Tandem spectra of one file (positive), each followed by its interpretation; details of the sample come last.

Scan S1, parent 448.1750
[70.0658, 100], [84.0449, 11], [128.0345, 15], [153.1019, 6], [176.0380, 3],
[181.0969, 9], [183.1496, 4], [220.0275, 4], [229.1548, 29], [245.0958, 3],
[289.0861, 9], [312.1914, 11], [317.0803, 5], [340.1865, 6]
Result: By mass alone: 128.0345 C5H6NO3+, 84.0449 C4H6NO+. Retention 16.0 min.

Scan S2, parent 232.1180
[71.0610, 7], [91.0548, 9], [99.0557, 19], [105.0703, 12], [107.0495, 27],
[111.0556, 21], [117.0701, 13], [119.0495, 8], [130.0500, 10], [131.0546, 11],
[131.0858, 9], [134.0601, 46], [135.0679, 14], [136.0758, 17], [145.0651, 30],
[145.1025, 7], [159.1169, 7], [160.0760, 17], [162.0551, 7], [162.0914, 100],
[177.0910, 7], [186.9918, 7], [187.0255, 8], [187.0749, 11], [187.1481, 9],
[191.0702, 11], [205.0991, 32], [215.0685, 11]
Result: By mass alone: 130.0500 C5H8NO3+, 111.0556 C5H7N2O+, 99.0557 C4H7N2O+, 91.0548 C7H7+, 71.0610 C3H7N2+. Retention 15.9 min.

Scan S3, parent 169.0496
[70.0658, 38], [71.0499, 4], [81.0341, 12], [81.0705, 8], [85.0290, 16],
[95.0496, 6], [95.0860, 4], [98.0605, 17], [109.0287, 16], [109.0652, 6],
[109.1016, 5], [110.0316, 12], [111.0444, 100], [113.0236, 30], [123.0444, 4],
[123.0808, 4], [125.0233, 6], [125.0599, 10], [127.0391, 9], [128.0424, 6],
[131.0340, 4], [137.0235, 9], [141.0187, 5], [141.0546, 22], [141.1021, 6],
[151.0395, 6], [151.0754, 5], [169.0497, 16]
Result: Neutral losses: CO to 141.0546, CO2 to 125.0599, C2H4O2 to 109.0287. By mass alone: 141.0546 C7H9O3+, 127.0391 C6H7O3+, 125.0599 C7H9O2+, 125.0233 C6H5O3+, 113.0236 C5H5O3+, 111.0444 C6H7O2+, 109.0652 C7H9O+, 109.0287 C6H5O2+, 95.0496 C6H7O+, 85.0290 C4H5O2+, 81.0705 C6H9+, 81.0341 C5H5O+. Retention 16.0 min.

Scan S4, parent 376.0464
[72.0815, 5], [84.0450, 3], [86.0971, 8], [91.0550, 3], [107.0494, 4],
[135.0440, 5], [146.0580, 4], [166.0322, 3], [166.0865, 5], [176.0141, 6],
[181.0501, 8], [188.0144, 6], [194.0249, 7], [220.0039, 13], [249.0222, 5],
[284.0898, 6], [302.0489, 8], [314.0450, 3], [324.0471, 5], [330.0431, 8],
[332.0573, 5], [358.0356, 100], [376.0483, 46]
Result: Neutral losses: H2O to 358.0356. Candidate ion formulas, none certain: C15H15NNaO7S+ 0.51; C12H19KNO8S+ 0.13. If right, neutral C15H15NO7S, [M+Na]+. If C15H15NNaO7S+: fragment formulas: 358.0356 C15H13NNaO6S+, 332.0573 C14H15NNaO5S+, 302.0489 C15H12NO4S+, 284.0898 C14H15NNaO4+, 249.0222 C12H9O4S+, 181.0501 C9H9O4+, 166.0865 C9H12NO2+, 146.0580 C7H9NNaO+, 135.0440 C8H7O2+, 72.0815 C4H10N+. Retention 15.8 min.

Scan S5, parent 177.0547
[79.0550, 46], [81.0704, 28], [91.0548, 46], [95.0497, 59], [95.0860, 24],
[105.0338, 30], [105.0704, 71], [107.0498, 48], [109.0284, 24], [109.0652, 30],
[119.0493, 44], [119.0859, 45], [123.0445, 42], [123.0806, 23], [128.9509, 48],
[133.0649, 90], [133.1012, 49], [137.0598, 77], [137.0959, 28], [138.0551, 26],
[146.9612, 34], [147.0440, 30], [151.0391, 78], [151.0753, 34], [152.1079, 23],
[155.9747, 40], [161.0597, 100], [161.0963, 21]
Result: Neutral losses: CH2O to 147.0440, CO2 to 133.0649, C3H2O3 to 91.0548. By mass alone: 123.0445 C7H7O2+, 109.0284 C6H5O2+, 107.0498 C7H7O+, 105.0704 C8H9+, 95.0497 C6H7O+, 91.0548 C7H7+, 81.0704 C6H9+. Commonly read as 91.0548 (benzyl or tropylium), though other structures fit. Retention 15.8 min.

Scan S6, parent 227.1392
[70.0658, 20] "C4H8N+", [79.0547, 6] "C6H7+", [81.0705, 9] "C6H9+", [86.0970, 100] "C5H12N+", [93.0705, 7] "C7H9+",
[97.0288, 6] "C5H5O2+", [107.0859, 7] "C8H11+", [111.0445, 7] "C6H7O2+", [113.0352, 6] "C4H5N2O2+", [114.0917, 10] "C6H12NO+",
[121.0655, 6] "C8H9O+", [121.1017, 7] "C9H13+", [125.0712, 9] "C6H9N2O+", [128.0622, 8], [139.0391, 27] "C7H7O3+ (loss of C4H12N2)",
[149.0960, 7] "C10H13O+ (loss of CH6N2O2)", [153.0549, 9] "C8H9O3+ (loss of C3H10N2)", [153.1389, 7] "C9H17N2+ (loss of C2H2O3)", [154.1591, 16], [167.0710, 6] "C9H11O3+ (loss of C2H8N2)",
[173.9861, 6], [181.0495, 15], [181.1338, 24] "C10H17N2O+ (loss of CH2O2)", [182.1542, 17], [185.0793, 10],
[195.0768, 6], [199.1796, 12], [227.1411, 15] "C11H19N2O3+ precursor"
Result: Likely formula C11H18N2O3 ([M+H]+, ion C11H19N2O3+). Retention 15.8 min.

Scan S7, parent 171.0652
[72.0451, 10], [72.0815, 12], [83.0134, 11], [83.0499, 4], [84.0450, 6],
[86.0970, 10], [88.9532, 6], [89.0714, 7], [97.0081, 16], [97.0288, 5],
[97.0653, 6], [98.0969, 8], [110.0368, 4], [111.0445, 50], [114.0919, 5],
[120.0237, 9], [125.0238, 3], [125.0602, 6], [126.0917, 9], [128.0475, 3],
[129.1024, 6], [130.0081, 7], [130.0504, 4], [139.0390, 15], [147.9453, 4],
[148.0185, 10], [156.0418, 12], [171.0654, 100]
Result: Neutral losses: CH4O to 139.0390, CH2O2 to 125.0602, C2H4O2 to 111.0445, C2H2O3 to 97.0653. By mass alone: 139.0390 C7H7O3+, 130.0504 C5H8NO3+, 125.0602 C7H9O2+, 125.0238 C6H5O3+, 111.0445 C6H7O2+, 97.0653 C6H9O+, 97.0288 C5H5O2+, 89.0714 C3H9N2O+, 83.0134 C4H3O2+. Retention 16.0 min.

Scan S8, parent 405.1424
[78.9679, 3], [86.0971, 7] "C5H12N+", [106.9988, 4], [109.0656, 3], [113.0601, 4] "C6H9O2+",
[120.0806, 3], [136.0756, 4] "C8H10NO+", [142.0867, 3], [145.0434, 5], [157.0432, 9],
[173.0390, 4], [184.0768, 4] "C12H10NO+", [203.0555, 6], [204.0644, 11] "C9H11NNaO3+", [211.0239, 6],
[248.1297, 4] "C14H18NO3+", [307.1152, 25], [373.1165, 3], [377.1484, 3] "C20H22N2NaO4+ (loss of CO)", [387.1316, 84] "C21H20N2NaO4+ (loss of H2O)",
[405.1423, 100] "C21H22N2NaO5+ precursor"
Result: Likely formula C21H22N2O5 ([M+Na]+, ion C21H22N2NaO5+). Another ion of the same compound would help confirm this. Retention 15.9 min.

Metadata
Species named by the depositors: Streptomyces
MS platform: Q Exactive
Study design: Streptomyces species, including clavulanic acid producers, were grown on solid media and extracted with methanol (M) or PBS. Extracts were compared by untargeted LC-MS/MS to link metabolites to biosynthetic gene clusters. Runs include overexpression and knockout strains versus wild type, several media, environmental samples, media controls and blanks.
This injection: extract: methanol; genotype: wild type
Dataset: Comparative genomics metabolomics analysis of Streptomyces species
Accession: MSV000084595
